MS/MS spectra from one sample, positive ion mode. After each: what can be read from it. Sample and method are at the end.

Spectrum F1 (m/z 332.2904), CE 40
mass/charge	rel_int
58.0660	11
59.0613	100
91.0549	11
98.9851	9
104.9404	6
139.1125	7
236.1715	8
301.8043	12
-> Low-mass fragments fit 91.0549 C7H7+. Formula: undetermined. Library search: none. Elutes at 499 s.

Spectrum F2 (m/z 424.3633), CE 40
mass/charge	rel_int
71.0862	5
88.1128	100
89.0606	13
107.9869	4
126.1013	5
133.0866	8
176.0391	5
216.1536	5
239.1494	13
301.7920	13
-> Best ion formula, uncertain: C22H50NO6+. Likely class: Organooxygen compounds. Elutes at 499 s.
Peak assignments: 71.0862 C5H11+

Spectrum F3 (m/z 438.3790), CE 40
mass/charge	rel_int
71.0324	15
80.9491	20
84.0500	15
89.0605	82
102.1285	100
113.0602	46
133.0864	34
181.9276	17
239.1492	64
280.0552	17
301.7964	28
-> Best ion formula, uncertain: C23H52NO6+. The call may need more than this one scan. Elutes at 499 s.
Peak assignments: 113.0602 C6H9O2+

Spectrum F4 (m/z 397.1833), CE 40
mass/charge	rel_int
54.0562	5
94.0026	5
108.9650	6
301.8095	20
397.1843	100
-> Ion formula C18H30NaO8+; adduct and structure open. This ion alone may not settle the call. Elutes at 500 s.

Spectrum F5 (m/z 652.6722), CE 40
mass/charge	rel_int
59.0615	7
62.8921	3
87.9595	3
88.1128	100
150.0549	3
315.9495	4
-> Low-mass fragments fit 88.1128 C5H14N+. Tentative formulas, best first: C41H86N3O2+, score 0.20. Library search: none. Elutes at 500 s.

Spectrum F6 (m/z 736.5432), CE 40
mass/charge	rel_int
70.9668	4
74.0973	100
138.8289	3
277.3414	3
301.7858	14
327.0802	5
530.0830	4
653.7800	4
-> Low-mass fragments fit 74.0973 C4H12N+. Tentative formulas, best first: C46H75NO4P+, score 0.25. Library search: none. Elutes at 500 s.

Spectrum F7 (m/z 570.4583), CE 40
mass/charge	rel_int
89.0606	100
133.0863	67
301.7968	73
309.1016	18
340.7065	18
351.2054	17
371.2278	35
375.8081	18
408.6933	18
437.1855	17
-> Ion formula C29H64NO9+; adduct and structure open. This scan alone may not settle the call. Elutes at 501 s.

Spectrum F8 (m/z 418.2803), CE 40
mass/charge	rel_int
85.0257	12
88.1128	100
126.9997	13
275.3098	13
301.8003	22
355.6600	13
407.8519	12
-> Low-mass fragments fit 88.1128 C5H14N+. Tentative formulas, best first: C21H40NO7+, score 0.17. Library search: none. Elutes at 501 s.

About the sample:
Mass spectrometer: Thermo Q Exactive HF hybrid Orbitrap
Study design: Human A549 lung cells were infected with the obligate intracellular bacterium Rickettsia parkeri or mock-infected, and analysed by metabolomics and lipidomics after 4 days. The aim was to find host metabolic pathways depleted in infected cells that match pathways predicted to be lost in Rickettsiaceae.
Run type: blank
Study: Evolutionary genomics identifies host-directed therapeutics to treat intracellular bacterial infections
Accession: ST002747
